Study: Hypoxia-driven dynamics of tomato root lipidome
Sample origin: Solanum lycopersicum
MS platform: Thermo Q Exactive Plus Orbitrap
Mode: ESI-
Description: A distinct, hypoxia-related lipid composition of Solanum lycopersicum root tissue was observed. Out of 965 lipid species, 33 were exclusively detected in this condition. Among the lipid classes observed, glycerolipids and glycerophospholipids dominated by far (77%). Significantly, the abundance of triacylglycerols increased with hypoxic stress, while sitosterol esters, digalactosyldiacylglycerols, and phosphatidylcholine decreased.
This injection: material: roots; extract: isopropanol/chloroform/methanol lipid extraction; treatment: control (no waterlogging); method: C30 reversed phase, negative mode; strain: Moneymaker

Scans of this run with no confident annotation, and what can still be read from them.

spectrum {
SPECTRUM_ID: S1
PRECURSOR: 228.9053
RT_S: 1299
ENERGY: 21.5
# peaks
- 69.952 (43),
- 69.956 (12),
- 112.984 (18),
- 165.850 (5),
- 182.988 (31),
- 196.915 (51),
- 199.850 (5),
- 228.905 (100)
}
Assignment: Likely inorganic or metal-containing ion. Estimated probability 0.80.

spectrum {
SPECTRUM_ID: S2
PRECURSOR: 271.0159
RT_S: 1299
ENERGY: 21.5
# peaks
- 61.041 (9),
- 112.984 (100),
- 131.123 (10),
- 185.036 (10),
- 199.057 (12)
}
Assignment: Likely inorganic or metal-containing ion. A better scan would help confirm this. Estimated probability 0.78.

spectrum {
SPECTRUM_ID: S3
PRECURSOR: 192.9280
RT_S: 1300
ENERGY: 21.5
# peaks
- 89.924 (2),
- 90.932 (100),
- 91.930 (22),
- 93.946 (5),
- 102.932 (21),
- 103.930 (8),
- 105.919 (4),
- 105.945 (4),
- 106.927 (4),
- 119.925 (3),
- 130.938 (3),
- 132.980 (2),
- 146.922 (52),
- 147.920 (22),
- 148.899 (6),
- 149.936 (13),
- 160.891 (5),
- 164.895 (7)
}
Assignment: Likely inorganic or metal-containing ion. Estimated probability 0.80.

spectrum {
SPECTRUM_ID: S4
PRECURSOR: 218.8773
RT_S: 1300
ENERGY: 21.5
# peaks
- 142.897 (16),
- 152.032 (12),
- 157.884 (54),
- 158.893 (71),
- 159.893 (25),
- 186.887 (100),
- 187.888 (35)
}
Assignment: Likely inorganic or metal-containing ion. Estimated probability 0.80.

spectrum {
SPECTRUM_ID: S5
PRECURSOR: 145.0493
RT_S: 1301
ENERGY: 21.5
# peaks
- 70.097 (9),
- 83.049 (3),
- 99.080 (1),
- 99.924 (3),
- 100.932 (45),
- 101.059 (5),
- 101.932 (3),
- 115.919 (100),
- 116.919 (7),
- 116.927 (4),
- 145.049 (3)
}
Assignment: Likely inorganic or metal-containing ion. Estimated probability 0.80. The spectrum may be mixed.

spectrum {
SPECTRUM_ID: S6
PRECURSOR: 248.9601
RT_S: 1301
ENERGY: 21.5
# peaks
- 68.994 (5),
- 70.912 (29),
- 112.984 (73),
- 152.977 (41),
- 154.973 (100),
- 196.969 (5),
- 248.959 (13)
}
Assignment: Likely inorganic or metal-containing ion. Estimated probability 0.80.

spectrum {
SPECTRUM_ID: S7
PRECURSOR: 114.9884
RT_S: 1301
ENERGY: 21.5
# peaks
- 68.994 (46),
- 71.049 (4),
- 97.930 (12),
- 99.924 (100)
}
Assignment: Likely inorganic or metal-containing ion. A better scan would help confirm this. Estimated probability 0.78. The spectrum may be mixed.

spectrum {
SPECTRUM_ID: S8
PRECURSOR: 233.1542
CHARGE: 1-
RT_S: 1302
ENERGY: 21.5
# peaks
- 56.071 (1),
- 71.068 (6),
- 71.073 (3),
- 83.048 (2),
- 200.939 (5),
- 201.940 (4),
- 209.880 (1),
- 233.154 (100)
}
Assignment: Likely inorganic or metal-containing ion. A better scan would help confirm this. Estimated probability 0.78.
